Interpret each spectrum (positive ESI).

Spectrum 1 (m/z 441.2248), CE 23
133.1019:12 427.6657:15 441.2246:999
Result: Ion formula probably C24H34NaO6+. A better scan would help confirm this. Retention 6.0 min.

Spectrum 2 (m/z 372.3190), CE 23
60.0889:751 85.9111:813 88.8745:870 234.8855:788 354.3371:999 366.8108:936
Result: Ion formula probably C22H43O4+. The selected precursor is its M+1 isotope peak. Retention 6.1 min.

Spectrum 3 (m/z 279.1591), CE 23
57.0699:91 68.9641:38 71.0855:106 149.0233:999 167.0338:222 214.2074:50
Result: Tentatively MEHP, CCCCC(CC)COC(=O)c1ccccc1C(=O)O or a related isomer (C16H22O4, [M+H]+). (p = 0.67). Retention 6.1 min.
Peaks: 57.0699 = C4H9+; 71.0855 = C5H11+; 149.0233 = C8H5O3+; 167.0338 = C8H7O4+
Structure candidates for C16H22O4 [M+H]+, most likely first: MEHP, CCCCC(CC)COC(=O)c1ccccc1C(=O)O (0.33); Octyl hydrogen phthalate, CCCCCCCCOC(=O)c1ccccc1C(=O)O (0.04); not listed (0.63)

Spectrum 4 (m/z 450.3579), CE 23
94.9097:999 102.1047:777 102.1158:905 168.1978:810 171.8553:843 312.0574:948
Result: Ion formula probably C27H48NO4+. A better scan would help confirm this. Much of the strong signal is not assigned to this ion. Retention 6.1 min.

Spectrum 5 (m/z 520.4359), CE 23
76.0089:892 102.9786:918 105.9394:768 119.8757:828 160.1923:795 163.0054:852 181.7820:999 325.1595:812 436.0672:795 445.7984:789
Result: Ion formula probably C32H58NO4+. A better scan would help confirm this. Much of the strong signal is not assigned to this ion. Retention 6.1 min.

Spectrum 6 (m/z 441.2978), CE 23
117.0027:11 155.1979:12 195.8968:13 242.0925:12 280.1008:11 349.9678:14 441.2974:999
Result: The ion is C26H42NaO4+. Another ion of the same compound would help confirm this. The spectrum may be mixed. Retention 6.1 min.

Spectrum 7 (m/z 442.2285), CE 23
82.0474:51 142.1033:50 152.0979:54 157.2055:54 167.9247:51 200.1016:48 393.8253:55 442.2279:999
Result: Ion formula probably C24H34NaO6+. The selected precursor is its M+1 isotope peak. The spectrum may be mixed. Retention 6.1 min.

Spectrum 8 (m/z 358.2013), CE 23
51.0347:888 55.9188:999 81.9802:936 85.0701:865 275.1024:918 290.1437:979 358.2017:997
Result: The ion is C21H28NO4+. A better scan would help confirm this. Retention 6.1 min.

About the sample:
Organism or sample type: Homo sapiens
Instrument: Thermo Orbitrap Exploris 240
Treatment: HCMV infection (TB40/E-GFP)
Time: 48 hours post infection
Strain: HFF-hTERT fibroblasts
Material: cultured fibroblast cells
Dataset: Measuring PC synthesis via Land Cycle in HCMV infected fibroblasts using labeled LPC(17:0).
